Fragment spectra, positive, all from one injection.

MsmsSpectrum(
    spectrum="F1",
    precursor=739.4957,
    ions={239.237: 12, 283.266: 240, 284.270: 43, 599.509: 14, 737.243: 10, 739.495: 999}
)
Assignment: Ranked ion formulas (unconfirmed): C41H72O9P+, score 0.12. RT = 11.3 min

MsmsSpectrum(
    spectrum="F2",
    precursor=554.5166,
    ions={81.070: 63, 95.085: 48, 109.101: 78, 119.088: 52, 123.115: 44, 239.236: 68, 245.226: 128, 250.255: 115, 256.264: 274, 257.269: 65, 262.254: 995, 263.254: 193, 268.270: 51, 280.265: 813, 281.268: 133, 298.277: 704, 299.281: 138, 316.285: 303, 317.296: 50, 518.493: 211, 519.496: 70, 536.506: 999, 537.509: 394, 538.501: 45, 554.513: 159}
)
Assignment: Tentatively the lipid Cer 34:1;O3 (C34H67NO4, [M+H]+). RT = 10.4 min.
Assigned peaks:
81.070 C6H9+
95.085 C7H11+
109.101 C8H13+
123.115 C9H15+
239.236 C16H31O+
245.226 C18H29+
250.255 C17H32N+
256.264 C16H34NO+
262.254 C18H32N+
280.265 C18H34NO+
298.277 C18H36NO2+
316.285 C18H38NO3+
518.493 C34H64NO2+ (loss of 2 H2O)
536.506 C34H66NO3+ (loss of H2O)
554.513 C34H68NO4+ (precursor)

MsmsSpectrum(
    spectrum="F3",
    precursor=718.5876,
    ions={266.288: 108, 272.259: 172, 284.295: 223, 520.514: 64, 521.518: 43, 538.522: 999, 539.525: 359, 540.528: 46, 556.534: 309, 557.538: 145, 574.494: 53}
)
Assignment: Tentatively the lipid HexCer 34:0;O3 (C40H79NO9, [M+H]+). RT = 10.2 min.
Assigned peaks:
272.259 C16H34NO2+
284.295 C18H38NO+
520.514 C34H66NO2+
538.522 C34H68NO3+
556.534 C34H70NO4+

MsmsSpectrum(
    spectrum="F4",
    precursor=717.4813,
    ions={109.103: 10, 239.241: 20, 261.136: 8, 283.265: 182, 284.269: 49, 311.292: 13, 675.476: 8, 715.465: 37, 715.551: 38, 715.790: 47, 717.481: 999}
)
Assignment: Ranked ion formulas (unconfirmed): C38H69O12+, score 0.13. RT = 11.4 min

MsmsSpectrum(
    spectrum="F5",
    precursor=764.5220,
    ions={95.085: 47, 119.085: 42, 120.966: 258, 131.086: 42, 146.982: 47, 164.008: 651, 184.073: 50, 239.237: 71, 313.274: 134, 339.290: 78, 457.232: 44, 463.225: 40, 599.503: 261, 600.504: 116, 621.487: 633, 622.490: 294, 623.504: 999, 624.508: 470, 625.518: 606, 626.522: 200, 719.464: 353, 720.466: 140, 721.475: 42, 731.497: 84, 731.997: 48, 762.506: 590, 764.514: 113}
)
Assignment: C43H75NO8P+; most likely C43H74NO8P as [M+H]+. No structure assigned. RT = 12.2 min.
Assigned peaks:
95.085 C7H11+
119.085 C9H11+
131.086 C10H11+
184.073 C5H15NO4P+
239.237 C16H31O+
313.274 C19H37O3+
339.290 C21H39O3+
457.232 C23H38O7P+
463.225 C25H36O6P+
599.503 C39H67O4+
623.504 C41H67O4+
719.464 C41H68O8P+ (loss of C2H7N)
721.475 C41H70O8P+ (loss of C2H5N)
764.514 C43H75NO8P+ (precursor)

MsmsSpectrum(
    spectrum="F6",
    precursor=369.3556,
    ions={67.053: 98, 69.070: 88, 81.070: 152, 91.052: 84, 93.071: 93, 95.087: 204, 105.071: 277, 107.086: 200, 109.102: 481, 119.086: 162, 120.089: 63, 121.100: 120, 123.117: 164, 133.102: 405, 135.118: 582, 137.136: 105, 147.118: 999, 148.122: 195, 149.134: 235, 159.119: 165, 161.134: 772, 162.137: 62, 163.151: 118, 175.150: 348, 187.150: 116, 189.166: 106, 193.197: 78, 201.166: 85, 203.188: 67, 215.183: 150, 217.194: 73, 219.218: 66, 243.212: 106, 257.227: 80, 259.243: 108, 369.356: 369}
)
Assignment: Tentative composition C27H45+. A better scan would help confirm this. RT = 10.7 min.
Possible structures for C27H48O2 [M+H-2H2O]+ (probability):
5-beta-cholestan-3-beta,6-beta-diol, CC(C)CCCC(C)C1CCC2C3CC(O)C4CC(O)CCC4(C)C3CCC12C: 10%
CC(C)CCCC(C)C1CCC2C3CCC4CC(O)CC(O)C4(C)C3CCC12C: 5%
5beta-cholestane-3alpha,7alpha-diol, CC(C)CCCC(C)C1CCC2C3C(O)CC4CC(O)CCC4(C)C3CCC12C: 4%
5alpha-Hydroxycholesterol, CC(C)CCCC(C)C1CCC2C3CCC4(O)CC(O)CCC4(C)C3CCC12C: 4%
other: 77%
Assigned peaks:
67.053 C5H7+
69.070 C5H9+
81.070 C6H9+
91.052 C7H7+
93.071 C7H9+
95.087 C7H11+
105.071 C8H9+
107.086 C8H11+
109.102 C8H13+
119.086 C9H11+
121.100 C9H13+
123.117 C9H15+
133.102 C10H13+
135.118 C10H15+
147.118 C11H15+
149.134 C11H17+
161.134 C12H17+
175.150 C13H19+
193.197 C14H25+
201.166 C15H21+
217.194 C16H25+
243.212 C18H27+
257.227 C19H29+
259.243 C19H31+
369.356 C27H45+ (precursor)

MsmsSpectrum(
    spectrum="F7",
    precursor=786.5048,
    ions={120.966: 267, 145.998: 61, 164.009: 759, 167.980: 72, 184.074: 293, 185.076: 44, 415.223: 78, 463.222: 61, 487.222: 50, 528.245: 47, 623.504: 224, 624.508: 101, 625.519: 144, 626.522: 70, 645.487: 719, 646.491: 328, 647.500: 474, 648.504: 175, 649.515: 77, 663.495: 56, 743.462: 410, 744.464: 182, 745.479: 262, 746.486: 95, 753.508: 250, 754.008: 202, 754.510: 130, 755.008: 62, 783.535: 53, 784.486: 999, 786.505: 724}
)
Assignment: Composition C43H74NNaO8P+; not identified further. Another ion of the same compound would help confirm this. RT = 12.2 min.
Assigned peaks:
145.998 C2H6NNaO3P+
164.009 C2H8NNaO4P+
487.222 C25H37NaO6P+
528.245 C27H40NNaO6P+
743.462 C41H69NaO8P+ (loss of C2H5N)
786.505 C43H74NNaO8P+ (precursor)

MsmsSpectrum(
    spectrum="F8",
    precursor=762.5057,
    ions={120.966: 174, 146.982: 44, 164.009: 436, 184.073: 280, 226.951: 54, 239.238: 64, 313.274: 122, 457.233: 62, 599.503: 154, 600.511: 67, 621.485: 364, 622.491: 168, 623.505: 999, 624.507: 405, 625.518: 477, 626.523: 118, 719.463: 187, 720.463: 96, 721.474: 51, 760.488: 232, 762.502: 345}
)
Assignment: Tentative composition C41H74NNaO8P+. Likely class: Glycerophospholipids. A better scan would help confirm this. RT = 12.2 min.
Assigned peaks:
146.982 C2H5NaO4P+
164.009 C2H8NNaO4P+
239.238 C16H31O+
313.274 C19H37O3+
621.485 C39H66NaO4+
625.518 C39H70NaO4+
719.463 C39H69NaO8P+ (loss of C2H5N)
720.463 C38H68NNaO8P+ (loss of C3H6)
762.502 C41H74NNaO8P+ (precursor)

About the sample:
Source given for the study: food metagenome
Mass spectrometer: maXis
Preparation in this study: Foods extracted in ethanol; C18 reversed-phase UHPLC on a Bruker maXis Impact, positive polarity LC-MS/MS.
Sample: dose: 10x dilution; method: C18 RP-UHPLC, positive mode, maXis Impact; extract: ethanol; material: food
Project: FOOD Project - Plate 1
